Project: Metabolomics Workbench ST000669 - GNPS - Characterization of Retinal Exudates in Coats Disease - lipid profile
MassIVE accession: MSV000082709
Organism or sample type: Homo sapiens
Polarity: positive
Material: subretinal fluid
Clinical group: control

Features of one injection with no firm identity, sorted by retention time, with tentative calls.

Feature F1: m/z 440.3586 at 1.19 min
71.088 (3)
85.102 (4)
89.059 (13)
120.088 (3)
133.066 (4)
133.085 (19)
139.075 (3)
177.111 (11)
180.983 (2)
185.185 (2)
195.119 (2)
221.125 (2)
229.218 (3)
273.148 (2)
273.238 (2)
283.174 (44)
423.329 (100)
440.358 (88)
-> [M+NH4]+ of C22H46O7; a weak lead is CCCCCCCCCCOCCOCCOCCOCCOCCOCCO or something close to it. Likely class: Organooxygen compounds. (p = 0.59).
Ranked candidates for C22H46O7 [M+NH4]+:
  59% CCCCCCCCCCOCCOCCOCCOCCOCCOCCO
  5% CC(C)CCCCCCCOCCOCCOCCOCCOCCOCCO
  3% CCCCCC(CCC)COCCOCCOCCOCCOCCOCCO
  33% something else
Annotated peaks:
  440.358 C22H50NO7+ precursor
  423.329 C22H47O7+ loss of NH3
  283.174 C12H27O7+ loss of C10H23N
  177.111 C8H17O4+
  133.085 C6H13O3+
  89.059 C4H9O2+

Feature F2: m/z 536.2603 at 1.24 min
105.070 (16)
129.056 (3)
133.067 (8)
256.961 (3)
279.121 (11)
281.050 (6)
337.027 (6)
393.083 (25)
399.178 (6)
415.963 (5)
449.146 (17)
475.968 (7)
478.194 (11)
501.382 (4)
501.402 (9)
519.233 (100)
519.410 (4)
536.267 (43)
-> Mass differences fit NH3 to 519.233. By mass alone: 105.070 C8H9+. Ranked ion formulas (unconfirmed): C23H42N3O9S+, score 0.13. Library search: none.

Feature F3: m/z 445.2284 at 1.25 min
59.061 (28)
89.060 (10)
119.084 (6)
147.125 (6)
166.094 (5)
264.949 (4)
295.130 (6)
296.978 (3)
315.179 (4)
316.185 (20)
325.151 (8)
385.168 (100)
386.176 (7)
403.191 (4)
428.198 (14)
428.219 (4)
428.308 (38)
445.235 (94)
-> Mass differences fit C5H7NO3 to 316.185. By mass alone: 147.125 C5H15N4O+, 89.060 C4H9O2+, 59.061 C2H7N2+. No confident formula. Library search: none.

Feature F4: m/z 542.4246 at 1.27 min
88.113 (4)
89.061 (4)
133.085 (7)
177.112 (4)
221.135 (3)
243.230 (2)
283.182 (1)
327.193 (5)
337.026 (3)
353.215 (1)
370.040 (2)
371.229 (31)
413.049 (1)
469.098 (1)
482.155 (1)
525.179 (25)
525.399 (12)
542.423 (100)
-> [M+NH4]+ of C27H56O9; a weak lead is CCCCCCCCCCCOCCOCCOCCOCCOCCOCCOCCOCCO or something close to it. (p = 0.62).
Ranked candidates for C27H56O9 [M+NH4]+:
  62% CCCCCCCCCCCOCCOCCOCCOCCOCCOCCOCCOCCO
  38% something else
Annotated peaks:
  542.423 C27H60NO9+ precursor
  525.399 C27H57O9+ loss of NH3
  371.229 C16H35O9+ loss of C11H25N
  243.230 C15H31O2+
  177.112 C8H17O4+
  133.085 C6H13O3+
  89.061 C4H9O2+

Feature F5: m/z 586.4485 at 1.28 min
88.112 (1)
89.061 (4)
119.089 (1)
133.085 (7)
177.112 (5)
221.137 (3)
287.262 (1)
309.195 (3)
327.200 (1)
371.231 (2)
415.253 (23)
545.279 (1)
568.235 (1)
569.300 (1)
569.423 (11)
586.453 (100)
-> [M+NH4]+ of C29H60O10; a weak lead is CCCCCCCCCCCOCCOCCOCCOCCOCCOCCOCCOCCOCCO or something close to it. (p = 0.50).
Ranked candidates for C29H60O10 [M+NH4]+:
  24% CCCCCCCCCCCOCCOCCOCCOCCOCCOCCOCCOCCOCCO
  5% CCCCCCCCCC(C)OCCOCCOCCOCCOCCOCCOCCOCCOCCO (in silico)
  71% something else
Annotated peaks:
  586.453 C29H64NO10+ precursor
  569.423 C29H61O10+ loss of NH3
  415.253 C18H39O10+ loss of C11H25N
  371.231 C16H35O9+
  221.137 C10H21O5+
  177.112 C8H17O4+
  133.085 C6H13O3+
  89.061 C4H9O2+

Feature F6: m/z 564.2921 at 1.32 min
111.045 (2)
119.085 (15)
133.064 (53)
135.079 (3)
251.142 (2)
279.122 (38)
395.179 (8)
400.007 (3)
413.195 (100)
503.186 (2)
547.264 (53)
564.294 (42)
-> Ion C33H42NO7+, likely [M+NH4]+ of C33H38O7; structure open. (p = 0.77).
Annotated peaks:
  564.294 C33H42NO7+ precursor
  547.264 C33H39O7+ loss of NH3
  413.195 C24H29O6+ loss of C9H13NO
  279.122 C15H19O5+
  133.064 C9H9O+
  119.085 C9H11+

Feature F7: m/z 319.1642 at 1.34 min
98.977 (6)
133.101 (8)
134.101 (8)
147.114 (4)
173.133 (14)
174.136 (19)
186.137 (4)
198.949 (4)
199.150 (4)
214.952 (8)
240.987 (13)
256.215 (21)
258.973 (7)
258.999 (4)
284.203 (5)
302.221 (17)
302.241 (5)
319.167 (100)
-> By mass alone: 173.133 C13H17+, 133.101 C10H13+. No confident formula. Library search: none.

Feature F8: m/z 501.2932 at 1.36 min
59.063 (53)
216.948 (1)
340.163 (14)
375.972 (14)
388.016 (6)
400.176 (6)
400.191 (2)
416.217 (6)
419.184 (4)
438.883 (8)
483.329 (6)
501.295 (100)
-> Ion formula probably C28H41N2O6+. Another ion of the same compound would help confirm this.

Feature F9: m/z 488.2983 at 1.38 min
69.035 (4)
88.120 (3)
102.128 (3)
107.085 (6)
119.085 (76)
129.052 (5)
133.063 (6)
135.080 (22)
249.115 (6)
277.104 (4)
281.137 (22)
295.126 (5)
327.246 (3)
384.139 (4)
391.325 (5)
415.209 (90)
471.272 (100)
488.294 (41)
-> Mass differences fit NH3 to 471.272. By mass alone: 119.085 C9H11+. No confident formula. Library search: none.

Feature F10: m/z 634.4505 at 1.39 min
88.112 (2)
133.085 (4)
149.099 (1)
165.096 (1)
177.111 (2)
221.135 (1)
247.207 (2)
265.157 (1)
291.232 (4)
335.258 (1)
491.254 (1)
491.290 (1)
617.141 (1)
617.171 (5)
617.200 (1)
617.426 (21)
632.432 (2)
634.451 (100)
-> Tentatively Nonoxynol-9, CCCCCCCCCc1ccc(OCCOCCOCCOCCOCCOCCOCCOCCOCCO)cc1 (C33H60O10, [M+NH4]+). Likely class: Phenol ethers. (p = 0.63).
Ranked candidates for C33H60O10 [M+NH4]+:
  63% Nonoxynol-9, CCCCCCCCCc1ccc(OCCOCCOCCOCCOCCOCCOCCOCCOCCO)cc1
  7% CCC(C)CCC(CC)c1ccc(OCCOCCOCCOCCOCCOCCOCCOCCOCCO)cc1
  6% CCC(C)CC(C)(CC)c1ccc(OCCOCCOCCOCCOCCOCCOCCOCCOCCO)cc1
  4% CCCCCCC(C)(C)c1ccc(OCCOCCOCCOCCOCCOCCOCCOCCOCCO)cc1
  20% something else
Annotated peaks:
  634.451 C33H64NO10+ precursor
  617.426 C33H61O10+ loss of NH3
  335.258 C21H35O3+
  291.232 C19H31O2+
  247.207 C17H27O+
  177.111 C8H17O4+
  133.085 C6H13O3+

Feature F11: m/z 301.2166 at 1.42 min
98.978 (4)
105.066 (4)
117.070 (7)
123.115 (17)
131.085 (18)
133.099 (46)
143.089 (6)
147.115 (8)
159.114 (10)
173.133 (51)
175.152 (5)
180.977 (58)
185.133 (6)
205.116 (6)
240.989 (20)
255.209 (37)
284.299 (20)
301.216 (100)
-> The ion is C20H29O2+.

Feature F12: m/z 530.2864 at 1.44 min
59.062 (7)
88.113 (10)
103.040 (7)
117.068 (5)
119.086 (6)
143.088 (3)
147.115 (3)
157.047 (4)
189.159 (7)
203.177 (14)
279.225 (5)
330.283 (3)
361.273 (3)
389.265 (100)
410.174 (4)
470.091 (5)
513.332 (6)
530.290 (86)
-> By mass alone: 119.086 C9H11+, 88.113 C5H14N+. No confident formula. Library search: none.

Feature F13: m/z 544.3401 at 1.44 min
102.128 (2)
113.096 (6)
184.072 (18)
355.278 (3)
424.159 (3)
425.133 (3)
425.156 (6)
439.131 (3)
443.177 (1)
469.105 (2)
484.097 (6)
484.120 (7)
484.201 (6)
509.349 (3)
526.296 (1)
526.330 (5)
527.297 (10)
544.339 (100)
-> The ion is C28H51NO7P+. A better scan would help confirm this.

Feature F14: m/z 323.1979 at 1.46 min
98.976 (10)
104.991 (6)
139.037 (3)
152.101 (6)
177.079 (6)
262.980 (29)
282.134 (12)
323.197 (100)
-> The ion is C20H28NaO2+. Another ion of the same compound would help confirm this.

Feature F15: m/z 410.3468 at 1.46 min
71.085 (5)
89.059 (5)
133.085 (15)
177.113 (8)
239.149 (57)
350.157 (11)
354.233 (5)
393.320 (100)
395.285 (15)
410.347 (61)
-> Ion C21H48NO6+, likely [M+NH4]+ of C21H44O6; structure open. A better scan would help confirm this. (p = 0.89).
Ranked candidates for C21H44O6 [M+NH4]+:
  25% 2-[2-[2-[2-(2-undecoxyethoxy)ethoxy]ethoxy]ethoxy]ethanol, CCCCCCCCCCCOCCOCCOCCOCCOCCO
  4% CCCCCCCC(C)CCOCCOCCOCCOCCOCCO
  4% CCCCCCCCCC(C)OCCOCCOCCOCCOCCO
  3% CCCCCCCCC(C)COCCOCCOCCOCCOCCO
  64% something else
Annotated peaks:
  410.347 C21H48NO6+ precursor
  393.320 C21H45O6+ loss of NH3
  239.149 C10H23O6+ loss of C11H25N
  71.085 C5H11+

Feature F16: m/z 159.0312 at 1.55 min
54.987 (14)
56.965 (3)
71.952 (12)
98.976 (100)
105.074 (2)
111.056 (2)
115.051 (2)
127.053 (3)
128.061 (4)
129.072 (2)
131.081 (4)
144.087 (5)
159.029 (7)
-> Reads as inorganic or metal-containing ion. (p = 0.80)

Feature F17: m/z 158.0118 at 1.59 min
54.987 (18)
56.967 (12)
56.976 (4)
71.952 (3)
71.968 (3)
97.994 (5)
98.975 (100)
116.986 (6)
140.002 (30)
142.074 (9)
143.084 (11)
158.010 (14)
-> Reads as inorganic or metal-containing ion. (p = 0.80)

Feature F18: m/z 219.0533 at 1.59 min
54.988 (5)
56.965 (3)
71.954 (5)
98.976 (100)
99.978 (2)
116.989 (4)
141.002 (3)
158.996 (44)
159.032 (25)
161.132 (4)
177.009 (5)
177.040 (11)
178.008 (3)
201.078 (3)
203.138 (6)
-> Reads as metal adduct ion. (p = 0.60)

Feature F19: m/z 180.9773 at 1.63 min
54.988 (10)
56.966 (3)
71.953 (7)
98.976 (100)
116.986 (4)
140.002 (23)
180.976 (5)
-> Reads as inorganic or metal-containing ion. (p = 0.80)

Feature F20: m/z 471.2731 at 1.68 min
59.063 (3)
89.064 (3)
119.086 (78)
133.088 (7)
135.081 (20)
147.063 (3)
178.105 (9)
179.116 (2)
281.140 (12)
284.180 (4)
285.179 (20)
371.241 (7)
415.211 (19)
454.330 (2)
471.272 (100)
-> Mass differences fit C4H8 to 415.211. By mass alone: 119.086 C9H11+. No confident formula. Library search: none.

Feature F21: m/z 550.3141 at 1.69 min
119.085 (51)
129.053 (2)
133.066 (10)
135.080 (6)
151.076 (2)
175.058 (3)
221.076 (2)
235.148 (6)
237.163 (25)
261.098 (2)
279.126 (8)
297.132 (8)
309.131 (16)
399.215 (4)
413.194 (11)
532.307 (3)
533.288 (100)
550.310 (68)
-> Mass differences fit NH3 to 533.288. Ranked ion formulas (unconfirmed): C33H44NO6+, score 0.73; C28H44N3O8+, score 0.12. Assuming C33H44NO6+: fragment formulas: 533.288 C33H41O6+, 413.194 C24H29O6+, 309.131 C16H21O6+, 297.132 C15H21O6+, 237.163 C18H21+, 235.148 C18H19+, 135.080 C9H11O+, 133.066 C9H9O+, 119.085 C9H11+. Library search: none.

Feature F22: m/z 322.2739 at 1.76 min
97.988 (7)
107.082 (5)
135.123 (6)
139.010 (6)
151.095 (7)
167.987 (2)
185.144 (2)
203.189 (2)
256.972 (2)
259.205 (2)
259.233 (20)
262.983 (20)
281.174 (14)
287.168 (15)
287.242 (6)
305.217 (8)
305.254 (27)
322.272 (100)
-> Ion formula probably C20H36NO2+. A better scan would help confirm this.

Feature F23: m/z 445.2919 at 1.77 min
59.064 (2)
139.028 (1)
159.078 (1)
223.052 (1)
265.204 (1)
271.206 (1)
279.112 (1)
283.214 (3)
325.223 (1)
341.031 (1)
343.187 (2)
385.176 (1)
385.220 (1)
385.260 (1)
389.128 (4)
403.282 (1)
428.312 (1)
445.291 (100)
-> Ion formula probably C22H46KO6+. Another ion of the same compound would help confirm this.

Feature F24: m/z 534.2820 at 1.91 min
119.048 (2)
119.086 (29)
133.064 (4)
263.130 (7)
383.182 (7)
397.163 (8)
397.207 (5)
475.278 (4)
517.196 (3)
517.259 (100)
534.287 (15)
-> Mass differences fit NH3 to 517.259. By mass alone: 119.086 C9H11+. Ranked ion formulas (unconfirmed): C25H45NO9P+, score 0.15. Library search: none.

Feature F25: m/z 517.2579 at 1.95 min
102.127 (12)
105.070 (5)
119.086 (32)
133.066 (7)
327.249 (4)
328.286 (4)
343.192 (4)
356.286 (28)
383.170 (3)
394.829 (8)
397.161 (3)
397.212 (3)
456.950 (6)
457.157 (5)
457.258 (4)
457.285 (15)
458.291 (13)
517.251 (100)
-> By mass alone: 119.086 C9H11+, 102.127 C6H16N+. No confident formula. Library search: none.
